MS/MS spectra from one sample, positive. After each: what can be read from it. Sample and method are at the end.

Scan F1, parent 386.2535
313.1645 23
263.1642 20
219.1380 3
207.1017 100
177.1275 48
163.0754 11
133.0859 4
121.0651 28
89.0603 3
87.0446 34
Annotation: [M+NH4]+ of C20H32O6, probably Cc1cc(CCC(=O)OCCOCCOCCO)cc(C(C)(C)C)c1O. Class: Benzene and substituted derivatives. tR 650 s.
Ranked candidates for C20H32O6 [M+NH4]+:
- Cc1cc(CCC(=O)OCCOCCOCCO)cc(C(C)(C)C)c1O 0.80
- not listed 0.20
Peak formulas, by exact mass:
- m/z 87.0446 C4H7O2+
- m/z 121.0651 C8H9O+
- m/z 133.0859 C6H13O3+ from *CCOCCOCCO
- m/z 163.0754 C10H11O2+
- m/z 177.1275 C12H17O+ from *Cc1cc(C)c(O)c(C(C)(C)C)c1
- m/z 207.1017 C12H15O3+

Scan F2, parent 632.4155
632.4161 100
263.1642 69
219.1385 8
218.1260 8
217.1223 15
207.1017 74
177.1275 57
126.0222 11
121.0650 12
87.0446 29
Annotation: Likely formula C36H54O8 ([M+NH4]+, ion C36H58NO8+). tR 640 s.
Ranked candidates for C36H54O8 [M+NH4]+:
- Cc1cc(CCC(=O)OCCOCCCCOCCOC(=O)CCc2cc(C)c(O)c(C(C)(C)C)c2)cc(C(C)(C)C)c1O (in silico) 0.16
- not listed 0.84
Peak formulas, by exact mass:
- m/z 87.0446 C4H7O2+
- m/z 121.0650 C8H9O+
- m/z 177.1275 C12H17O+
- m/z 207.1017 C12H15O3+
- m/z 217.1223 C14H17O2+
- m/z 219.1385 C14H19O2+
- m/z 263.1642 C16H23O3+
- m/z 632.4161 C36H58NO8+ precursor

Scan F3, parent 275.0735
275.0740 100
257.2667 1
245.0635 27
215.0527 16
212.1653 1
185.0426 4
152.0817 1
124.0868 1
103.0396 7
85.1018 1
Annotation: Best ion formula, uncertain: C9H16NaO8+. tR 648 s.
Ranked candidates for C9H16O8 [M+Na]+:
- acetyloxymethoxymethoxymethoxymethoxymethyl acetate, CC(=O)OCOCOCOCOCOC(C)=O 0.18
- not listed 0.82
Peak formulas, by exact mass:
- m/z 85.1018 C6H13+
- m/z 103.0396 C4H7O3+
- m/z 185.0426 C6H10NaO5+ (loss of C3H6O3)
- m/z 215.0527 C7H12NaO6+ (loss of C2H4O2)
- m/z 245.0635 C8H14NaO7+ (loss of CH2O)
- m/z 275.0740 C9H16NaO8+ precursor

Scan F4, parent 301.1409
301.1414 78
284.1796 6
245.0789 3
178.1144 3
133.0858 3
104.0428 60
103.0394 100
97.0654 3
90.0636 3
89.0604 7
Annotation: Likely formula C16H22O4 ([M+Na]+, ion C16H22NaO4+). This scan alone may not settle the call. tR 635 s.
Peak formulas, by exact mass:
- m/z 103.0394 C4H7O3+
- m/z 301.1414 C16H22NaO4+ precursor

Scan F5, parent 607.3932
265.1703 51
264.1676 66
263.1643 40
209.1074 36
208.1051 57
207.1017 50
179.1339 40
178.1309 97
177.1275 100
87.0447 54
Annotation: Small ions: 87.0447 C4H7O2+. tR 639 s.

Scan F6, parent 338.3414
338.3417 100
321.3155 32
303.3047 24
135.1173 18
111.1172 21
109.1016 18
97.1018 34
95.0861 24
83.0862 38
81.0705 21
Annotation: Likely formula C22H43NO ([M+H]+, ion C22H44NO+). Class: Fatty Acyls. tR 648 s.
Peak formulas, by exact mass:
- m/z 81.0705 C6H9+
- m/z 83.0862 C6H11+
- m/z 95.0861 C7H11+
- m/z 97.1018 C7H13+
- m/z 109.1016 C8H13+
- m/z 111.1172 C8H15+
- m/z 135.1173 C10H15+
- m/z 303.3047 C22H39+ (loss of H2O + NH3)
- m/z 321.3155 C22H41O+ (loss of NH3)
- m/z 338.3417 C22H44NO+ precursor

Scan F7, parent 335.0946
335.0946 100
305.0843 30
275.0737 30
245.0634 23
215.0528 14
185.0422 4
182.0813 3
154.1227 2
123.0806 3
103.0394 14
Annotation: Likely formula C11H20O10 ([M+Na]+, ion C11H20NaO10+). tR 648 s.

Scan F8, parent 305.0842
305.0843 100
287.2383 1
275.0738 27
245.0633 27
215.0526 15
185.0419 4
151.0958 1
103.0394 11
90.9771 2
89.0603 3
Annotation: Best ion formula, uncertain: C10H18NaO9+. tR 643 s.
Peak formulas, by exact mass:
- m/z 89.0603 C4H9O2+
- m/z 103.0394 C4H7O3+
- m/z 185.0419 C6H10NaO5+
- m/z 215.0526 C7H12NaO6+ (loss of C3H6O3)
- m/z 245.0633 C8H14NaO7+ (loss of C2H4O2)
- m/z 275.0738 C9H16NaO8+ (loss of CH2O)
- m/z 305.0843 C10H18NaO9+ precursor
